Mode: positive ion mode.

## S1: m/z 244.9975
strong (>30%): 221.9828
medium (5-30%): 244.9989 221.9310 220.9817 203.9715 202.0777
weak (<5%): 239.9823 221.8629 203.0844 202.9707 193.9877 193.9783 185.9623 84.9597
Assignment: Reads as inorganic or metal-containing ion. Elutes at 28 s.

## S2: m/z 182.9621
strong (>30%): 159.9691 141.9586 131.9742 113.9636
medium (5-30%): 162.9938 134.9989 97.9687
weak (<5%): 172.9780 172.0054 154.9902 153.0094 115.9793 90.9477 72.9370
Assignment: Reads as inorganic or metal-containing ion. A better scan would help confirm this. Elutes at 28 s.

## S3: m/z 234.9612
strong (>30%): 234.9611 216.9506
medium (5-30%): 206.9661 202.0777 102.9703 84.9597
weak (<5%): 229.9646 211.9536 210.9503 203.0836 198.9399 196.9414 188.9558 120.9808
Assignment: Reads as inorganic or metal-containing ion. Elutes at 29 s.

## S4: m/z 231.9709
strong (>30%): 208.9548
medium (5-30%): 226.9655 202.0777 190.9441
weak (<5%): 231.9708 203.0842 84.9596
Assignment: Reads as inorganic or metal-containing ion. Elutes at 29 s.

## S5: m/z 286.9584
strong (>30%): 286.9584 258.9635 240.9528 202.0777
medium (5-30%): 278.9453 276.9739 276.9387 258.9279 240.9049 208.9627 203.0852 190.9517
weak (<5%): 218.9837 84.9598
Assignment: Reads as inorganic or metal-containing ion. Elutes at 29 s.

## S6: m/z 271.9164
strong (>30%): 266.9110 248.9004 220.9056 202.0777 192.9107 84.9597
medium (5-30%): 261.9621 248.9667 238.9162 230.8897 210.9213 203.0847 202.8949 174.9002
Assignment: Reads as inorganic or metal-containing ion. Elutes at 29 s.

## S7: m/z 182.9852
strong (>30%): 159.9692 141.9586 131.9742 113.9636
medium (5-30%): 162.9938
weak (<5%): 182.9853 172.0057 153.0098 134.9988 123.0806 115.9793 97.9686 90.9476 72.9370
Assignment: Reads as inorganic or metal-containing ion. Elutes at 29 s.

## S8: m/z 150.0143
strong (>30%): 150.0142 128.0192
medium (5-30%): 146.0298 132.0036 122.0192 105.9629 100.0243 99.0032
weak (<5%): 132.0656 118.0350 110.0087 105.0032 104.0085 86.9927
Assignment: Precursor loses H2O to 132.0036, CO to 122.0192. Elutes at 30 s.

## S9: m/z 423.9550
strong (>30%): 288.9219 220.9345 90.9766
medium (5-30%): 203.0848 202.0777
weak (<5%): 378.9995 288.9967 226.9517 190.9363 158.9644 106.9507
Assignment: Reads as inorganic or metal-containing ion. Elutes at 30 s.

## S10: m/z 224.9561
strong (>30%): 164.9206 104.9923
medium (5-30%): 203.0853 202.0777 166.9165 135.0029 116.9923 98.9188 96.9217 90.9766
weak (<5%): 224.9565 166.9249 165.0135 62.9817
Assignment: Reads as inorganic or metal-containing ion. Elutes at 32 s.

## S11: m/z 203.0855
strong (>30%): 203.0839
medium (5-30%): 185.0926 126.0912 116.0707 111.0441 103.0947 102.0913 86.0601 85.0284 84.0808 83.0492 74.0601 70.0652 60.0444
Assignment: Fragments with one fitting formula: 126.0912 C7H12NO+, 116.0707 C5H10NO2+, 111.0441 C6H7O2+, 102.0913 C5H12NO+, 86.0601 C4H8NO+, 85.0284 C4H5O2+, 84.0808 C5H10N+, 83.0492 C5H7O+, 74.0601 C3H8NO+, 70.0652 C4H8N+, 60.0444 C2H6NO+. Often a marker: 84.0808 (lysine or pipecolate immonium), 70.0652 (proline immonium); isomers are possible. Candidate ion formulas, none certain: C8H15N2O2S+ 0.11. Elutes at 35 s.

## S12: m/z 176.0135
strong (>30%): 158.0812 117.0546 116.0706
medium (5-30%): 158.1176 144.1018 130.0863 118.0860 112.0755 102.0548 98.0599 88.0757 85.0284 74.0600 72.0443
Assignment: Fragments with one fitting formula: 85.0284 C4H5O2+, 72.0443 C3H6NO+. Elutes at 36 s.

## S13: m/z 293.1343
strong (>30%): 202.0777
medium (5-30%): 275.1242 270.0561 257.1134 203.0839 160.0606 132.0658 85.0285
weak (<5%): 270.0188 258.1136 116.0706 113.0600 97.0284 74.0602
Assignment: Fragments with one fitting formula: 160.0606 C6H10NO4+, 132.0658 C5H10NO3+, 85.0285 C4H5O2+. Elutes at 37 s.

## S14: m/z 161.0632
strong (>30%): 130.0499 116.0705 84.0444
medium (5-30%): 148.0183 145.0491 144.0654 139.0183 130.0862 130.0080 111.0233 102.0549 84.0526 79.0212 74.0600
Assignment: Tentative composition C7H13O2S+. A better scan would help confirm this. Some main peaks are unassigned, so the spectrum may be mixed. Elutes at 38 s.

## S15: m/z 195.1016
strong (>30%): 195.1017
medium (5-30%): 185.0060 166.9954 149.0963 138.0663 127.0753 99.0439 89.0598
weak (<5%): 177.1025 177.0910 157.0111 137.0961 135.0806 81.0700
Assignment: Ion C11H15O3+, likely [M+H]+ of C11H14O3; structure open. Elutes at 38 s.

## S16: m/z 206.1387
strong (>30%): 206.1384 [precursor] 202.0777 174.1125 [C8H16NO3+] 142.0861 [C7H12NO2+] 98.0599 [C5H8NO+]
medium (5-30%): 203.0830 188.0918 170.0811 128.0704 [C6H10NO2+] 116.0706 [C5H10NO2+] 116.0527 115.0390 112.0473 111.0439 [C6H7O2+]
Assignment: Tentative composition C9H20NO4+. Elutes at 39 s.

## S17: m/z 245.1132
strong (>30%): 245.1131 [precursor]
medium (5-30%): 230.0896 [C9H14N2O5+•] 202.0777 186.0998 116.0706 [C5H10NO2+]
weak (<5%): 228.0871 [C10H14NO5+] 227.1034 [C10H15N2O4+] 209.0923 [C10H13N2O3+] 203.0840 199.1077 [C9H15N2O3+] 127.0752 [C7H11O2+] 95.0493 [C6H7O+] 84.0444 [C4H6NO+] 70.0651 [C4H8N+]
Assignment: Tentative composition C10H17N2O5+. Elutes at 39 s.
Candidates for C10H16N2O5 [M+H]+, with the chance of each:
0.13 Glu-Pro, NC(CCC(=O)O)C(=O)N1CCCC1C(=O)O
0.09 gamma-Glutamylproline, NC(CCC(=O)N1CCCC1C(=O)O)C(=O)O
0.04 O=C(O)C1CCCN1N1CC(O)CC1C(=O)O
0.74 something else

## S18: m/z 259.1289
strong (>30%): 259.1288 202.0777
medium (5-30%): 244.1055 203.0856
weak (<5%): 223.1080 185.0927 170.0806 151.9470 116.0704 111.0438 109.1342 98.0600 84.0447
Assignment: Composition C11H19N2O5+; not identified further. This ion alone may not settle the call. Elutes at 40 s.

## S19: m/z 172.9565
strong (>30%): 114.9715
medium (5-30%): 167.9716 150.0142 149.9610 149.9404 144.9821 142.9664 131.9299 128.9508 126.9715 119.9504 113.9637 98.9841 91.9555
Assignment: Reads as inorganic or metal-containing ion. Elutes at 42 s.

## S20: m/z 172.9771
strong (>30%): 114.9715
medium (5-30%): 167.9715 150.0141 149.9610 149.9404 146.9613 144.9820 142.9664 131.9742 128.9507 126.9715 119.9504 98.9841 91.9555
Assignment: Reads as inorganic or metal-containing ion. Elutes at 42 s.

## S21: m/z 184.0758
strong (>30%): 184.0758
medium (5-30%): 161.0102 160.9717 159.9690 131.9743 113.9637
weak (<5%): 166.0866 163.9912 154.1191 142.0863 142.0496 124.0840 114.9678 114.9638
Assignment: Reads as inorganic or metal-containing ion. A better scan would help confirm this. Elutes at 43 s.

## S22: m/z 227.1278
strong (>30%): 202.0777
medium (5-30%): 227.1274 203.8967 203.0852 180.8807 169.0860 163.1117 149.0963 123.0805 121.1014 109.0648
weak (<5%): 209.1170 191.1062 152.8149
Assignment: Ion C12H19O4+, likely [M+H]+ of C12H18O4; structure open. Some main peaks are unassigned, so the spectrum may be mixed. Elutes at 45 s.

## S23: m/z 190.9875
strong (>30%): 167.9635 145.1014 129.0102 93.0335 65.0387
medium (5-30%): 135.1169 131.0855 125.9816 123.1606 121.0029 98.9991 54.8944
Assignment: Reads as inorganic or metal-containing ion. A better scan would help confirm this. Elutes at 46 s.

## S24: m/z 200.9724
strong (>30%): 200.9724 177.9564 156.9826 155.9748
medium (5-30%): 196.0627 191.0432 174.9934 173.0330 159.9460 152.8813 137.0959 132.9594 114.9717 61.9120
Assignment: Reads as inorganic or metal-containing ion. Elutes at 49 s.

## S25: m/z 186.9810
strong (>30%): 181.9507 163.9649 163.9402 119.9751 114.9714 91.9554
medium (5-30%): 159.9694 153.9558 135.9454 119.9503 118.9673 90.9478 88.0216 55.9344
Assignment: Reads as inorganic or metal-containing ion. Elutes at 49 s.

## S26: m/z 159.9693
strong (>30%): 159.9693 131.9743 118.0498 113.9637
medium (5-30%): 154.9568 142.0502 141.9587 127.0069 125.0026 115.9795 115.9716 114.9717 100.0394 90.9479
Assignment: Reads as inorganic or metal-containing ion. Elutes at 50 s.

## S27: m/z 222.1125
strong (>30%): 222.1124 [precursor] 202.0777
medium (5-30%): 203.0852 178.1226 [C11H16NO+] 163.0392 [C9H7O3+] 119.0491 [C8H7O+] 91.0542 [C7H7+] 58.0651 [C3H8N+]
weak (<5%): 154.1425 135.0441 [C8H7O2+] 130.9958 88.9743 86.0082 59.0729
Assignment: Tentative composition C12H16NO3+. This ion alone may not settle the call. Elutes at 50 s.

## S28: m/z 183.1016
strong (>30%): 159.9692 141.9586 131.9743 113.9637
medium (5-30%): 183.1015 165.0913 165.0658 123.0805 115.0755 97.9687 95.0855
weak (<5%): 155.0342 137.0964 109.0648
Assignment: Reads as inorganic or metal-containing ion. A better scan would help confirm this. Elutes at 51 s.

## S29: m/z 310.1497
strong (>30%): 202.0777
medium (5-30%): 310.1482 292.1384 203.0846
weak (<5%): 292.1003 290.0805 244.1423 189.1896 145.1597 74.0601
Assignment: Composition C12H24NO8+; not identified further. A better scan would help confirm this. Some main peaks are unassigned, so the spectrum may be mixed. Elutes at 53 s.

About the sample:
Listed for the study as a whole: Synechococcus, environmental samples
MS platform: Orbitrap Exploris 480
Study design: An interlaboratory ring trial of LC-MS/MS on dissolved organic matter (DOM) from seawater mixed with a Synechococcus algal extract at defined proportions. The design compares sample mixes of marine DOM and algal extract, with blanks and QC mixes, to test reproducibility across laboratories.
Preparation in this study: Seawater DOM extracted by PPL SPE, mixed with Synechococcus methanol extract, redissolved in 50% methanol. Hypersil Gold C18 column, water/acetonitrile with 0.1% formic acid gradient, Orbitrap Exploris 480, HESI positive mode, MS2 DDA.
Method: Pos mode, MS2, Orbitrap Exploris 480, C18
Material: DOM extract with high algal extract (45 ug)
Data set: DOM Interlab Ring Trial LCMS - Lab 26
Tags: LCMS, DOM, Algal, Interlab
Accession: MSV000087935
